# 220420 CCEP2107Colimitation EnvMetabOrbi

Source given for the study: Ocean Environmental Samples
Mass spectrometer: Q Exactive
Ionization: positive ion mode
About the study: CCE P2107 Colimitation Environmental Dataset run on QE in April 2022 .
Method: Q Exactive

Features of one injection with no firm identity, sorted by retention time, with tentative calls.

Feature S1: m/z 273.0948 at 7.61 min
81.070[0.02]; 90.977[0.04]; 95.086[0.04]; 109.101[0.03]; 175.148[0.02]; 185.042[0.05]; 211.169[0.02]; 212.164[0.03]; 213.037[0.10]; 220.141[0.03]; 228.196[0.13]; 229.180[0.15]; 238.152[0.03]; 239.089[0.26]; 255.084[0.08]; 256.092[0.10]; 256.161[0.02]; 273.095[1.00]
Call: Ion formula probably C10H18NaO7+.

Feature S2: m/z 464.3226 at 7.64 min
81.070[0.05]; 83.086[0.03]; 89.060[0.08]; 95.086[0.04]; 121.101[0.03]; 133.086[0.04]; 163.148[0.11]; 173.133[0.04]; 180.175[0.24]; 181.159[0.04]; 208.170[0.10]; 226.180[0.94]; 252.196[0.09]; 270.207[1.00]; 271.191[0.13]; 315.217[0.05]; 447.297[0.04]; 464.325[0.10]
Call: Ranked ion formulas (unconfirmed): C23H46NO8+, score 0.88. If right, neutral C23H42O8, [M+NH4]+. If C23H46NO8+: main product ions: 447.297 C23H43O8+, 315.217 C17H31O5+, 271.191 C15H27O4+, 270.207 C15H28NO3+, 252.196 C15H26NO2+, 226.180 C13H24NO2+, 208.170 C13H22NO+, 180.175 C12H22N+, 163.148 C12H19+, 89.060 C4H9O2+, 81.070 C6H9+.

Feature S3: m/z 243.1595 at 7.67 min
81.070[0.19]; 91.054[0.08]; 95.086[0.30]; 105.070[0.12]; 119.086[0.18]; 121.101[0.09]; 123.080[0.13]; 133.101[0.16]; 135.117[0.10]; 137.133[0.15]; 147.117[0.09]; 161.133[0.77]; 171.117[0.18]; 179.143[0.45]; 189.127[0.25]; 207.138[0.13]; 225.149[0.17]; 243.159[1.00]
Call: Tentatively the lipid FA 13:2;O2 (C13H22O4, [M+H]+).
Fragment ions: m/z 243.159 precursor | m/z 225.149 C13H21O3+ | m/z 207.138 C13H19O2+ | m/z 189.127 C13H17O+ | m/z 179.143 C12H19O+ | m/z 171.117 C13H15+ | m/z 161.133 C12H17+ | m/z 147.117 C11H15+ | m/z 137.133 C10H17+ | m/z 135.117 C10H15+ | m/z 123.080 C8H11O+ | m/z 121.101 C9H13+ | m/z 119.086 C9H11+ | m/z 105.070 C8H9+ | m/z 95.086 C7H11+ | m/z 91.054 C7H7+ | m/z 81.070 C6H9+

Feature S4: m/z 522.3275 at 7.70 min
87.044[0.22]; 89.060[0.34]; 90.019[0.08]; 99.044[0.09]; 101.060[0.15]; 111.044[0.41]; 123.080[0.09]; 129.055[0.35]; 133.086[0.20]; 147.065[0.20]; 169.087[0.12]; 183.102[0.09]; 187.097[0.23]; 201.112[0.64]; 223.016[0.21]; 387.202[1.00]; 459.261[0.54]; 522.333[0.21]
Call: Ion formula probably C25H48NO10+. The call may need more than this one scan.
Fragment ions: m/z 522.333 precursor | m/z 459.261 C23H39O9+ | m/z 201.112 C10H17O4+ | m/z 187.097 C9H15O4+ | m/z 183.102 C10H15O3+ | m/z 169.087 C9H13O3+ | m/z 147.065 C6H11O4+ | m/z 129.055 C6H9O3+ | m/z 123.080 C8H11O+ | m/z 111.044 C6H7O2+ | m/z 101.060 C5H9O2+ | m/z 99.044 C5H7O2+ | m/z 89.060 C4H9O2+ | m/z 87.044 C4H7O2+
Structure candidates for C25H44O10 [M+NH4]+, most likely first: OCCOCCOCCOCCOCCOCCOCCOCCOCCOCc1ccccc1 (39%) | something else (61%)

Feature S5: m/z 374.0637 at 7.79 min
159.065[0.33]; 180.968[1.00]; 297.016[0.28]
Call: Ranked ion formulas (unconfirmed): C14H17NO9P+, score 0.72; C16H17KNO7+, score 0.20. If right, neutral C14H16NO9P, [M+H]+. If C14H17NO9P+: fragments: 297.016 C12H10O7P+, 159.065 C7H11O4+.

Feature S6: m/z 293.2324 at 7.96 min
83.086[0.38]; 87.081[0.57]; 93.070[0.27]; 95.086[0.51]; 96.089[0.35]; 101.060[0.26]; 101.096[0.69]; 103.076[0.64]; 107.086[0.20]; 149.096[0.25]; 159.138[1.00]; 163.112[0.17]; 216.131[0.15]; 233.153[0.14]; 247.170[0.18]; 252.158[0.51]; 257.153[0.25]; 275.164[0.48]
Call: Ion formula probably C15H33O5+.
Fragment ions: m/z 159.138 C9H19O2+ | m/z 149.096 C10H13O+ | m/z 107.086 C8H11+ | m/z 103.076 C5H11O2+ | m/z 101.096 C6H13O+ | m/z 101.060 C5H9O2+ | m/z 95.086 C7H11+ | m/z 93.070 C7H9+ | m/z 87.081 C5H11O+ | m/z 83.086 C6H11+

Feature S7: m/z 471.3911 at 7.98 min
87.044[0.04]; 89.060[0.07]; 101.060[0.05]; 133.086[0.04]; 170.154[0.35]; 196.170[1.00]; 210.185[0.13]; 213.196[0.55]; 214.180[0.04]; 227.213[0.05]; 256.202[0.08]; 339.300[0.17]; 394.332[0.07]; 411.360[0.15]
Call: Fragments with one fitting formula: 170.154 C10H20NO+, 89.060 C4H9O2+. Ranked ion formulas (unconfirmed): C25H51N4O4+, score 0.29.

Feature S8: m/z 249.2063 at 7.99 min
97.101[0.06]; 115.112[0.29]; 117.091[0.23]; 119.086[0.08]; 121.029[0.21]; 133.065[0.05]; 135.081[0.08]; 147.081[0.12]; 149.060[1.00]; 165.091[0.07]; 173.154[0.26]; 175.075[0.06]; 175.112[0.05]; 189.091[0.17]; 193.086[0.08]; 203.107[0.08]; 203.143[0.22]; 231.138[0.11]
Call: Ion C13H29O4+, likely [M+H]+ of C13H28O4; structure open. Some main peaks are unassigned, so the spectrum may be mixed.
